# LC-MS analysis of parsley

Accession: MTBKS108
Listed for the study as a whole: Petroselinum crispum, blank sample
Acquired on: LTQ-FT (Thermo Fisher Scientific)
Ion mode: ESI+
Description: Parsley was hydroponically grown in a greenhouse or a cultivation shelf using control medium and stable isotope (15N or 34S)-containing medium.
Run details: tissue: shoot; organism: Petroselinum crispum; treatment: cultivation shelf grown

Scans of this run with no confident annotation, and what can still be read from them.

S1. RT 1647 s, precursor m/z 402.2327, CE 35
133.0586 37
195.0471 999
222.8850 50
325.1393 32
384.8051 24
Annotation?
Tentative formulas, best first: C19H37N3O2PS+ (54% of fragment height). The spectrum may be mixed.

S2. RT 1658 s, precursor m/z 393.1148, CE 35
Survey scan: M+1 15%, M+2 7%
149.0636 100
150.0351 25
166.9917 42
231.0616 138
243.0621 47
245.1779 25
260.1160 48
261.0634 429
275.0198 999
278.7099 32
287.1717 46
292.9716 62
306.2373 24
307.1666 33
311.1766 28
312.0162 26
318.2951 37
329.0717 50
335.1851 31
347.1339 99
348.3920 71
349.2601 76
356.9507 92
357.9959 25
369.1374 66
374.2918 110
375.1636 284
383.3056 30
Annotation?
Neutral losses: C6H10O5 to 231.0616. Tentative formulas, best first: C15H25N2O6S2+ (49% of fragment height).

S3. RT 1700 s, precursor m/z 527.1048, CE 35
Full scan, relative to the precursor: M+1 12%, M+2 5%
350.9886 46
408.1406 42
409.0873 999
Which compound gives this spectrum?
Unassigned.

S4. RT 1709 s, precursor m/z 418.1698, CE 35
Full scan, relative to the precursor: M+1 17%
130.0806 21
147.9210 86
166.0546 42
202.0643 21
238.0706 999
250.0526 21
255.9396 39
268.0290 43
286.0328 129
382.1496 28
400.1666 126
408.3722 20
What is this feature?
Tentative formulas, best first: C18H28NO10+ (52% of fragment height). Top candidate: [M+NH4]+ of C18H24O10. Assuming C18H28NO10+: fragment formulas: 268.0290 C7H10NO10+, 238.0706 C11H12NO5+.

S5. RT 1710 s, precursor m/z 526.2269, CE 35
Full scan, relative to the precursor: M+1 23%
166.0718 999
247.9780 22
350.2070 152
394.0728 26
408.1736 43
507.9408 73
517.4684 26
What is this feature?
No confident match or formula.

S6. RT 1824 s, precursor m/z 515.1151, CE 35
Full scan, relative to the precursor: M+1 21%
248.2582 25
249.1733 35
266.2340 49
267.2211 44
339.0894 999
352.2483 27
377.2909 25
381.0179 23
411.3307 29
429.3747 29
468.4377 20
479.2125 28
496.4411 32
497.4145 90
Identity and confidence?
Tentative composition C23H24NaO12+.

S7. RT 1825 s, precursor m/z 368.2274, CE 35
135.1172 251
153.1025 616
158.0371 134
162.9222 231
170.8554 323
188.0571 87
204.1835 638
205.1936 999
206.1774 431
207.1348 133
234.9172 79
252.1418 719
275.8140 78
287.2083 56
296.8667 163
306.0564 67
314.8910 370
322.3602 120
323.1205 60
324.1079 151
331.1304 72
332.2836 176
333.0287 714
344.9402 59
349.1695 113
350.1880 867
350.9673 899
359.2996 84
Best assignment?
Small ions: 153.1025 C8H13N2O+, 135.1172 C10H15+. The spectrum may be mixed.

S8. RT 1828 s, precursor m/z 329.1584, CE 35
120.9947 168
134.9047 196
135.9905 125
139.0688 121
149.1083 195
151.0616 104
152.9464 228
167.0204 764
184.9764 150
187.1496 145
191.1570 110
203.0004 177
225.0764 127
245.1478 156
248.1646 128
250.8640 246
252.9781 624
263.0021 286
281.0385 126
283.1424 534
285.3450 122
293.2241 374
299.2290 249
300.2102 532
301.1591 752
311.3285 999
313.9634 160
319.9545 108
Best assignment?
Small ions: 151.0616 C6H7N4O+.

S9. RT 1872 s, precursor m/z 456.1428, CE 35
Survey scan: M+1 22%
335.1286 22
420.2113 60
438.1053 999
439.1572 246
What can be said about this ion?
Unassigned.

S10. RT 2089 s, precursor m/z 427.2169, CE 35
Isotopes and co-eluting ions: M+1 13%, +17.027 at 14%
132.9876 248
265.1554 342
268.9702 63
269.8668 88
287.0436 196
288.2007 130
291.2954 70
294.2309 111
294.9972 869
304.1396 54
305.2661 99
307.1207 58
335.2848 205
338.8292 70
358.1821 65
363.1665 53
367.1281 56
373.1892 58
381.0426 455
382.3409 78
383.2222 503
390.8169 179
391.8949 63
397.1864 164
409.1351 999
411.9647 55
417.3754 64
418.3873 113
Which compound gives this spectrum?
Tentative composition C17H32N4NaO7+. A better scan would help confirm this. Much of the strong signal is not assigned to this ion.

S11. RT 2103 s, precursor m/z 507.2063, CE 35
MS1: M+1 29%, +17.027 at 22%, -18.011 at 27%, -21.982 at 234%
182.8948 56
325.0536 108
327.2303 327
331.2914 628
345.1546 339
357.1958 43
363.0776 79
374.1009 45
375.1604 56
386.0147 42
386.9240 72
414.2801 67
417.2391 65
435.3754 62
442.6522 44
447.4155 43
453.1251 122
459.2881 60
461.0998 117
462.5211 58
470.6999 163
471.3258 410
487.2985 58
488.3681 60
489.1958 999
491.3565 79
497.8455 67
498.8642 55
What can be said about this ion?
Neutral losses: H2O to 489.1958, C6H10O5 to 345.1546.

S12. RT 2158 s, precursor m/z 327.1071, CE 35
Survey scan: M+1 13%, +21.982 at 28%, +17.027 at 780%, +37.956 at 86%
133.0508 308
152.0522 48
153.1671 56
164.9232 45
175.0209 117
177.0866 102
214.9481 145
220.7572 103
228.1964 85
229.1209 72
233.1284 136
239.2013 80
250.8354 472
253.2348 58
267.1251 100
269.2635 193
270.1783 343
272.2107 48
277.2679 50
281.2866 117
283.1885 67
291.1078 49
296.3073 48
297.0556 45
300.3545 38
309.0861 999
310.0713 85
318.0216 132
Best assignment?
Tentative composition C15H19O8+. Another ion of the same compound would help confirm this. Much of the strong signal is not assigned to this ion.

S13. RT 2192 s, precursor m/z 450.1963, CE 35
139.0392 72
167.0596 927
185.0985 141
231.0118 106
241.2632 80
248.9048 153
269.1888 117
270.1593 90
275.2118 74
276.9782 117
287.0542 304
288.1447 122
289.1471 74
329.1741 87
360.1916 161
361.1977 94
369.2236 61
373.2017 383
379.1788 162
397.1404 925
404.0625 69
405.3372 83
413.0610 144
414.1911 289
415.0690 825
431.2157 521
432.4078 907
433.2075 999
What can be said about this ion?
Small ions: 139.0392 C7H7O3+. The spectrum may be mixed.

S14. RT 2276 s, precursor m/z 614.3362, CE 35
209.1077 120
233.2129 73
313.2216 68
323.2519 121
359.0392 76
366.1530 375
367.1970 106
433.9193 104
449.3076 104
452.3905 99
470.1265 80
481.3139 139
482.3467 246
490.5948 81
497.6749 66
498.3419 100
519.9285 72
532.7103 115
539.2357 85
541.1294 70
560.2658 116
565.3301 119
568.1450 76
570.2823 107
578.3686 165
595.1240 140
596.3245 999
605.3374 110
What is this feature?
Neutral losses: H2O to 596.3245. The spectrum may be mixed.

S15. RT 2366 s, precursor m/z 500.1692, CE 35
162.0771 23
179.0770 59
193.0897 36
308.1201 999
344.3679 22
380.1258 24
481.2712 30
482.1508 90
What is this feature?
Tentative formulas, best first: C21H30N3O9S+ (70% of fragment height). The spectrum may be mixed.

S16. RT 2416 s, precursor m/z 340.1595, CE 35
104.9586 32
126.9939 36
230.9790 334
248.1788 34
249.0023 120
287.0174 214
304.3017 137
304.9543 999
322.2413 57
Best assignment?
Tentative composition C18H22N5S+. Much of the strong signal is not assigned to this ion.

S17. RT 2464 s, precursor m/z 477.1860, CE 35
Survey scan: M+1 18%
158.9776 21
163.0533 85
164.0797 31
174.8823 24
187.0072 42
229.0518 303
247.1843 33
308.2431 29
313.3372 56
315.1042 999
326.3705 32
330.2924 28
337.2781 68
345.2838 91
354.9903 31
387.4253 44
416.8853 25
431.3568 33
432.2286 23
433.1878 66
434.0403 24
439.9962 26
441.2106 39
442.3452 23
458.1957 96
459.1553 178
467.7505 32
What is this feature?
No annotation.

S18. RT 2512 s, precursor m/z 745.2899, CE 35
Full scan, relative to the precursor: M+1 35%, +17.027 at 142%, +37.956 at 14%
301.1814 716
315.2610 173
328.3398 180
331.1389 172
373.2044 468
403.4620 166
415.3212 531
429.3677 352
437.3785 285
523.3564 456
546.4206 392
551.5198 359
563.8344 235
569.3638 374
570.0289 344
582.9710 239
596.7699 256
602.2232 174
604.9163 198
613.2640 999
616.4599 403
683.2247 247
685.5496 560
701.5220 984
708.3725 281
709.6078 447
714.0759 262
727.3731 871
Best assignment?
Tentative composition C34H49O18+. Much of the strong signal is not assigned to this ion.

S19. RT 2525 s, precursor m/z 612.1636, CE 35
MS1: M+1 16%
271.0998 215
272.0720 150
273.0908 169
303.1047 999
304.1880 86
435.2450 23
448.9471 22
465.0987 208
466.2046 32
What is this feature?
Tentative composition C27H31O16+. What was isolated is the M+1 isotope of that ion.
